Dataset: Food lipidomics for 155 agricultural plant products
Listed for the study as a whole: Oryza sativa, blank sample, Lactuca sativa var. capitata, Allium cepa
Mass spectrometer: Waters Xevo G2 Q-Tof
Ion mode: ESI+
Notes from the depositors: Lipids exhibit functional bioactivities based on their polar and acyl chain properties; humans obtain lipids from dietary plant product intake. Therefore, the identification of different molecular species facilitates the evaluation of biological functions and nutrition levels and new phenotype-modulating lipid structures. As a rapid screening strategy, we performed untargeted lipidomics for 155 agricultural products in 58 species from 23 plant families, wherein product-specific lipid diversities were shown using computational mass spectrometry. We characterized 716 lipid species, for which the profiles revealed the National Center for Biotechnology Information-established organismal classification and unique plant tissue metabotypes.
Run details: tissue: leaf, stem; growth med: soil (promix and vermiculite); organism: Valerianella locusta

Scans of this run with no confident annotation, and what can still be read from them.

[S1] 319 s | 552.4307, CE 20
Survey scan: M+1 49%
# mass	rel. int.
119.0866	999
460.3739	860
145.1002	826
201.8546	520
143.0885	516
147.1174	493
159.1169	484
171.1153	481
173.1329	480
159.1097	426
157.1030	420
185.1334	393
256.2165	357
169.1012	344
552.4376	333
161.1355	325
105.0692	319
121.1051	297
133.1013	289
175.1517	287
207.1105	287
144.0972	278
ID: Fragments with one fitting formula: 173.1329 C13H17+, 169.1012 C13H13+, 159.1169 C12H15+, 147.1174 C11H15+, 133.1013 C10H13+, 119.0866 C9H11+.

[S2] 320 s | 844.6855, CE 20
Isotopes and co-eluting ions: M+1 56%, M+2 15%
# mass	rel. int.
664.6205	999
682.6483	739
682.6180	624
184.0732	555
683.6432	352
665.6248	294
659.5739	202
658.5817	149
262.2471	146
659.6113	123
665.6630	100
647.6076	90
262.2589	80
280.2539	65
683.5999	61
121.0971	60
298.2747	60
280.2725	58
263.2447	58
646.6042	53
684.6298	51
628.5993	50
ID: Losses from the precursor: C6H12O6 to 664.6205. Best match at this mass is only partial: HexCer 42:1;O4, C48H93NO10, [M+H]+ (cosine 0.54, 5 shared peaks).

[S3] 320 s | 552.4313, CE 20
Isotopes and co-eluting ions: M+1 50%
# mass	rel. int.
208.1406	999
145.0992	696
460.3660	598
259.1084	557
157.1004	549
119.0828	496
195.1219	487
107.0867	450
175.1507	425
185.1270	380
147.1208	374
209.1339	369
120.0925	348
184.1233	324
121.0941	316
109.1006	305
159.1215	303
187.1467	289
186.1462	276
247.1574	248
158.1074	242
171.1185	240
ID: Fragments with one fitting formula: 107.0867 C8H11+.

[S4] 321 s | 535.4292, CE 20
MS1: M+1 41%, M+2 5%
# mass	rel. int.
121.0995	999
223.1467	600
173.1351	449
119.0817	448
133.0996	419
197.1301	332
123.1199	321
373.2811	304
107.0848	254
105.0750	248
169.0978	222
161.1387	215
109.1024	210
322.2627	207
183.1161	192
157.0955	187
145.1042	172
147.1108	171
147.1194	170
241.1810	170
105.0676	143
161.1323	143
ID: Best ion formula, uncertain: C40H55+. Some main peaks are unassigned, so the spectrum may be mixed.

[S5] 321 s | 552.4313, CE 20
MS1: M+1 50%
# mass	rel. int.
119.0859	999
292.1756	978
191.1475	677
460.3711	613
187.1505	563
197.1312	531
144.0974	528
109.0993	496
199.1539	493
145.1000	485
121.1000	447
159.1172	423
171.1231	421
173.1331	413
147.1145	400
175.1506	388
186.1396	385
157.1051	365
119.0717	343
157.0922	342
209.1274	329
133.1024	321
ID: Fragments with one fitting formula: 173.1331 C13H17+, 159.1172 C12H15+, 133.1024 C10H13+, 119.0859 C9H11+.

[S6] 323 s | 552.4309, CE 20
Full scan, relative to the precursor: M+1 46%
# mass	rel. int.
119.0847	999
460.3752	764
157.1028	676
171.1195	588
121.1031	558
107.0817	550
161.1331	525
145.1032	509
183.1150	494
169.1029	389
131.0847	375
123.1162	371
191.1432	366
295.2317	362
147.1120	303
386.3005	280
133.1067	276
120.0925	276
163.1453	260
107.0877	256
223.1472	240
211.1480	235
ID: Fragments with one fitting formula: 161.1331 C12H17+, 147.1120 C6H15N2O2+.

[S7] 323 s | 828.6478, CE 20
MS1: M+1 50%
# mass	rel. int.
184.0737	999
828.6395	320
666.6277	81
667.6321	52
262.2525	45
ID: The ion is C47H91NO8P+. This scan alone may not settle the call.
Annotated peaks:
- 184.0737 = C5H15NO4P+
- 262.2525 = C18H32N+
- 828.6395 = precursor

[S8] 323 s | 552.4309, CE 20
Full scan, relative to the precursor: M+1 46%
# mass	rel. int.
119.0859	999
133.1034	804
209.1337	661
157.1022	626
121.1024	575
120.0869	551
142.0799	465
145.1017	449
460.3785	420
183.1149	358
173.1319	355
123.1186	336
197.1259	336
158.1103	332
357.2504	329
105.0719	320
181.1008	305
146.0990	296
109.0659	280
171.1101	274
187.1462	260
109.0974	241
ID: Fragments with one fitting formula: 157.1022 C12H13+, 145.1017 C11H13+, 119.0859 C9H11+, 109.0659 C7H9O+.

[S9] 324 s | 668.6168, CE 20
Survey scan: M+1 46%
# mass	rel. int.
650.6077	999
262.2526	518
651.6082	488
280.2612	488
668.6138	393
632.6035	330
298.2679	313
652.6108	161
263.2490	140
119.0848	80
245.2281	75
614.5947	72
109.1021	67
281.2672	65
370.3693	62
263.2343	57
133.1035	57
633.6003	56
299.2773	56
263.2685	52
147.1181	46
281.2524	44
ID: Best ion formula, uncertain: C41H82NO5+. This scan alone may not settle the call.

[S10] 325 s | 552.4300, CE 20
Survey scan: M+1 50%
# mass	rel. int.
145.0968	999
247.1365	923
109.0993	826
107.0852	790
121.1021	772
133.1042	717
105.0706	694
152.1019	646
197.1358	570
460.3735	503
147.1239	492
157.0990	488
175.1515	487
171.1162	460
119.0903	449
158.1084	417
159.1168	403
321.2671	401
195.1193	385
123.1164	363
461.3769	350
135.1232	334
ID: Fragments with one fitting formula: 159.1168 C12H15+, 147.1239 C5H15N4O+, 145.0968 C6H13N2O2+, 123.1164 C9H15+, 107.0852 C8H11+, 105.0706 C8H9+.

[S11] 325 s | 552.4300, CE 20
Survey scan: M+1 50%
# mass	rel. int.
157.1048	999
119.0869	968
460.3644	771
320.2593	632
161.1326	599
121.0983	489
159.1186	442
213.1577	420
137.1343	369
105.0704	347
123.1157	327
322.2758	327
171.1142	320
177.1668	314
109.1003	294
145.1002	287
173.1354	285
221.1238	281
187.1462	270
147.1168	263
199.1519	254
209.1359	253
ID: Fragments with one fitting formula: 161.1326 C12H17+, 147.1168 C11H15+, 105.0704 C8H9+.

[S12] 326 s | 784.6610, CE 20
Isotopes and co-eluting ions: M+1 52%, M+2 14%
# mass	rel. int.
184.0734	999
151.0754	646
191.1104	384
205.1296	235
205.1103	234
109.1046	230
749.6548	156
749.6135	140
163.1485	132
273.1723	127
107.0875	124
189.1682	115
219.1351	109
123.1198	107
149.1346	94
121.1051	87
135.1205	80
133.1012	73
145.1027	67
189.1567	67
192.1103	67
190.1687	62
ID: Fragments with one fitting formula: 163.1485 C12H19+, 133.1012 C10H13+.

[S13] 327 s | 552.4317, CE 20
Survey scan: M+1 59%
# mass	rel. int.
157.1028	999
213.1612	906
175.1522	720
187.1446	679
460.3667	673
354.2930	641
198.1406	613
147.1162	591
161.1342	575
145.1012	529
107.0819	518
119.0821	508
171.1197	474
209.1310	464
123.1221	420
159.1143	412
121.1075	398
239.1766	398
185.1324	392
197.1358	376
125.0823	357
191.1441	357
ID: Fragments with one fitting formula: 145.1012 C11H13+.

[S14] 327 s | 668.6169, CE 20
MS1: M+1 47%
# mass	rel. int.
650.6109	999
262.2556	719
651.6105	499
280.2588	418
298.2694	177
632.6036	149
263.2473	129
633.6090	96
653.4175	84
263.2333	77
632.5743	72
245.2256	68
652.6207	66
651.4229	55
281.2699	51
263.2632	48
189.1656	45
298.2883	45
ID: Best ion formula, uncertain: C41H82NO5+. This scan alone may not settle the call.

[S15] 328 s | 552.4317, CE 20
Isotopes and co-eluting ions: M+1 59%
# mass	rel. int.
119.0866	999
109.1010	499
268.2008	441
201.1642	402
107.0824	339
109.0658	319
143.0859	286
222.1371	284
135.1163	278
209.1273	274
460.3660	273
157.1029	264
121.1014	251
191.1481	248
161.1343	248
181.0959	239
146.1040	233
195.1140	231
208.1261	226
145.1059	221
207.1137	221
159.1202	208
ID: Fragments with one fitting formula: 143.0859 C11H11+, 135.1163 C10H15+, 119.0866 C9H11+, 109.1010 C8H13+, 109.0658 C7H9O+.

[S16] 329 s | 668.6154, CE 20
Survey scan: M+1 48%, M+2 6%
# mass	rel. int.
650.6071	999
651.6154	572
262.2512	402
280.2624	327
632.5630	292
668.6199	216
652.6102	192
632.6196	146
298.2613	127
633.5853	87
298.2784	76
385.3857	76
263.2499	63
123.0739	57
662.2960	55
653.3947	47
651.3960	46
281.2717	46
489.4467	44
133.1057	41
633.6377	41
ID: Tentatively the lipid Cer 41:1;O4 (C41H81NO5, [M+H]+).
Annotated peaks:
- 262.2512 = C18H32N+
- 280.2624 = C18H34NO+
- 633.5853 = C41H77O4+
- 650.6071 = C41H80NO4+
- 668.6199 = precursor

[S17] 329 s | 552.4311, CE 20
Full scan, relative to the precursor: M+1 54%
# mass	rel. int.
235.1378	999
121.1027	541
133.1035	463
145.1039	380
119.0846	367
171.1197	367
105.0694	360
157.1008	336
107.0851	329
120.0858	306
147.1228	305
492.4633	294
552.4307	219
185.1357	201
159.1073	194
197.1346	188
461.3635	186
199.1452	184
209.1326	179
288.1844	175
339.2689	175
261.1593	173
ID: Fragments with one fitting formula: 157.1008 C12H13+, 147.1228 C5H15N4O+, 107.0851 C8H11+, 105.0694 C8H9+.

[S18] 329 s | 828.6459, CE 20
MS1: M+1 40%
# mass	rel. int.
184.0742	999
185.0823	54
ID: Best ion formula, uncertain: C47H91NO8P+.
Annotated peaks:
- 184.0742 = C5H15NO4P+

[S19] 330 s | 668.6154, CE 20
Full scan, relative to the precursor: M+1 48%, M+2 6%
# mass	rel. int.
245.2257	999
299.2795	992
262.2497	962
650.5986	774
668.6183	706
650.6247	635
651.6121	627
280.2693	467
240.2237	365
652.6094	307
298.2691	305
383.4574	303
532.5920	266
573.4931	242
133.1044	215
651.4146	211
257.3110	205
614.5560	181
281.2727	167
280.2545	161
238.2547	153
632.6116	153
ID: Best ion formula, uncertain: C41H82NO5+.

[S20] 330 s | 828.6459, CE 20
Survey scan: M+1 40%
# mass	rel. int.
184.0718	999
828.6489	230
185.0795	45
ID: Best ion formula, uncertain: C47H91NO8P+.
Annotated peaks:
- 184.0718 = C9H12O4+•
- 185.0795 = C9H13O4+
- 828.6489 = precursor

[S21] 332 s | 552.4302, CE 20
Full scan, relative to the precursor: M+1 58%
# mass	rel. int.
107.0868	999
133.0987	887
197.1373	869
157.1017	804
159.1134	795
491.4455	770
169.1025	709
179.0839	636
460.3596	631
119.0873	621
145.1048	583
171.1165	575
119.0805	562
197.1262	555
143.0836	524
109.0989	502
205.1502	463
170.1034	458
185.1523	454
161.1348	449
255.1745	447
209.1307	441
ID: Fragments with one fitting formula: 171.1165 C13H15+, 169.1025 C13H13+, 157.1017 C12H13+, 119.0805 C4H11N2O2+.

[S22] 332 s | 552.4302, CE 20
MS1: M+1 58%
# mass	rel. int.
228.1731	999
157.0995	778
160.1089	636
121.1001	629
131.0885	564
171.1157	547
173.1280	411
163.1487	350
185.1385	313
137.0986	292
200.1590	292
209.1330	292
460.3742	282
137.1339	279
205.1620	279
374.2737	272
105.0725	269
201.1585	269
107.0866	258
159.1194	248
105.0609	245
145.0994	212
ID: Fragments with one fitting formula: 163.1487 C12H19+, 107.0866 C8H11+.
